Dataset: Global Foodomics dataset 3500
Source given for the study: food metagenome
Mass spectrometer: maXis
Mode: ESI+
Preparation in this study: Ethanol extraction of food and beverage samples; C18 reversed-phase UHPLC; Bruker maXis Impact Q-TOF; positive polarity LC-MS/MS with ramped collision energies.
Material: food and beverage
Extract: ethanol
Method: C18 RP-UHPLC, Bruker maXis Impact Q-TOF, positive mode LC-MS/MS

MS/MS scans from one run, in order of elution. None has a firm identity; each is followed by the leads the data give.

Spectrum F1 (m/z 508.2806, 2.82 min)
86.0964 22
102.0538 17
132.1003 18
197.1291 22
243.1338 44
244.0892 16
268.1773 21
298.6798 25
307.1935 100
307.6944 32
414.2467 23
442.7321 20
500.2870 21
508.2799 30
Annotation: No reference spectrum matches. No formula scored well. Fragments with one fitting formula: 102.0538 C4H8NO2+, 86.0964 C5H12N+. Possible markers: 86.0964 (leucine or isoleucine immonium).

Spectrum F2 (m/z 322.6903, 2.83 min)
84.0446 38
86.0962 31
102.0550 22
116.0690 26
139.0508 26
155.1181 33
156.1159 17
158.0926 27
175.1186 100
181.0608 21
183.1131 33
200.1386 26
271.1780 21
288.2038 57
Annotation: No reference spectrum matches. No formula scored well. Fragments with one fitting formula: 116.0690 C5H10NO2+, 102.0550 C4H8NO2+, 86.0962 C5H12N+, 84.0446 C4H6NO+. Possible markers: 86.0962 (leucine or isoleucine immonium), 84.0446 (glutamate or glutamine fragment).

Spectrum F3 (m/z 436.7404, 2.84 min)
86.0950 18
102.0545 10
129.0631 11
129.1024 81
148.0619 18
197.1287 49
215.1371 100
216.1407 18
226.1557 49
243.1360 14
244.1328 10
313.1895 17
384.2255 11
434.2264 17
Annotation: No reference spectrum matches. No formula scored well. Fragments with one fitting formula: 102.0545 C4H8NO2+, 86.0950 C5H12N+. Possible markers: 86.0950 (leucine or isoleucine immonium).

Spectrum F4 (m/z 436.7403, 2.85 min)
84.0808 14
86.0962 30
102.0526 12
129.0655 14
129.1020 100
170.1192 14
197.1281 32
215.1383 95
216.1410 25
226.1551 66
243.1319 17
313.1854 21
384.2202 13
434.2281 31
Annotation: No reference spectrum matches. No formula scored well. Fragments with one fitting formula: 102.0526 C4H8NO2+, 86.0962 C5H12N+, 84.0808 C5H10N+. Possible markers: 86.0962 (leucine or isoleucine immonium).

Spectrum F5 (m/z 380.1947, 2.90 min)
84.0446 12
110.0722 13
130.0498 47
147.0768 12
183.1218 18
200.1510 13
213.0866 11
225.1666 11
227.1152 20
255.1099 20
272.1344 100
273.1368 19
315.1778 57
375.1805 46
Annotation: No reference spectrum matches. No formula scored well. Fragments with one fitting formula: 84.0446 C4H6NO+.

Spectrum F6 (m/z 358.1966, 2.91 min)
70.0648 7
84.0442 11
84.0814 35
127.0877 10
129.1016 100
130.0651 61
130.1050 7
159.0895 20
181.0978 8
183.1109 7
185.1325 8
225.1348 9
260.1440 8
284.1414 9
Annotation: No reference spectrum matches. Formula candidates: C16H28N3O6+, score 0.13. Fragments with one fitting formula: 127.0877 C6H11N2O+, 84.0814 C5H10N+, 70.0648 C4H8N+. Possible markers: 84.0814 (lysine or pipecolate immonium).

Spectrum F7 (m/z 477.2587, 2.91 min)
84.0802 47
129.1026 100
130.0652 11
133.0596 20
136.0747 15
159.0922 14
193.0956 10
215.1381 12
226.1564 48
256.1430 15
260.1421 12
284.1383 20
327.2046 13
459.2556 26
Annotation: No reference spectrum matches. No formula scored well. Fragments with one fitting formula: 84.0802 C5H10N+. Possible markers: 84.0802 (lysine or pipecolate immonium).

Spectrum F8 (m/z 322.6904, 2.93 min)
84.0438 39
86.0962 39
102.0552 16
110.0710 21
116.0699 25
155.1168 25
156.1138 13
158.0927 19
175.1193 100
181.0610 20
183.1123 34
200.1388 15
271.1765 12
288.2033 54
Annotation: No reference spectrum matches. No formula scored well. Fragments with one fitting formula: 116.0699 C5H10NO2+, 102.0552 C4H8NO2+, 86.0962 C5H12N+. Possible markers: 86.0962 (leucine or isoleucine immonium).

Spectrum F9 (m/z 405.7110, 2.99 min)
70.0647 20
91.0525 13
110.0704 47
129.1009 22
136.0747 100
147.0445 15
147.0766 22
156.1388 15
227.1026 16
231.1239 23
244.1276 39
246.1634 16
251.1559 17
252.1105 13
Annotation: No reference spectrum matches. No formula scored well. Fragments with one fitting formula: 70.0647 C4H8N+. Possible markers: 70.0647 (proline immonium).

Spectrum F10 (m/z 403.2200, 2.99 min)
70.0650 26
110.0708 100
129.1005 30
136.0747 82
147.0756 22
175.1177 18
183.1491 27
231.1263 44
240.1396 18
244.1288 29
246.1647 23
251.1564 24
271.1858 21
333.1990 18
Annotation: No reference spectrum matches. No formula scored well. Fragments with one fitting formula: 70.0650 C4H8N+. Possible markers: 70.0650 (proline immonium).

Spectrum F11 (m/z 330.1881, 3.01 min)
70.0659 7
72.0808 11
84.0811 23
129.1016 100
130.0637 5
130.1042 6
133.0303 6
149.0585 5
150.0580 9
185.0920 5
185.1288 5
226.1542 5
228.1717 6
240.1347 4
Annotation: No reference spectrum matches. No formula scored well. Fragments with one fitting formula: 84.0811 C5H10N+, 72.0808 C4H10N+, 70.0659 C4H8N+. Possible markers: 84.0811 (lysine or pipecolate immonium).

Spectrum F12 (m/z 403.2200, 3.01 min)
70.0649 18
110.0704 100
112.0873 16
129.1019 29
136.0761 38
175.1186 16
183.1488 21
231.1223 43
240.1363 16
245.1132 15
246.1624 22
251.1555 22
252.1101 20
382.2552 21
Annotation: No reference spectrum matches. No formula scored well. Fragments with one fitting formula: 70.0649 C4H8N+. Possible markers: 70.0649 (proline immonium).

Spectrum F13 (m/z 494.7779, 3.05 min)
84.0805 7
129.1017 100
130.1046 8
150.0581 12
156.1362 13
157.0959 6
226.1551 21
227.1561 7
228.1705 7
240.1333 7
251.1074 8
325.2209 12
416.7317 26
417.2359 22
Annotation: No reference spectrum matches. No formula scored well. Losses from the precursor: C6H6 to 416.7317. Fragments with one fitting formula: 84.0805 C5H10N+.

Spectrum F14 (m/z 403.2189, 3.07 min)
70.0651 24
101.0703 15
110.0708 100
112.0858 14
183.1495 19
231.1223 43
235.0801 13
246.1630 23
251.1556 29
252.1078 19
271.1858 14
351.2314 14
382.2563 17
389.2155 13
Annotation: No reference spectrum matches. No formula scored well. Fragments with one fitting formula: 101.0703 C4H9N2O+, 70.0651 C4H8N+. Possible markers: 70.0651 (proline immonium).

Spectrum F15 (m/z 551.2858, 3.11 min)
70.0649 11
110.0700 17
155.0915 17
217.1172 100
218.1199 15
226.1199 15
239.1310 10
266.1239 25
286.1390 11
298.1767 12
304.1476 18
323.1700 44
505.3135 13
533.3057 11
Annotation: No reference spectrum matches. No formula scored well. Fragments with one fitting formula: 70.0649 C4H8N+.
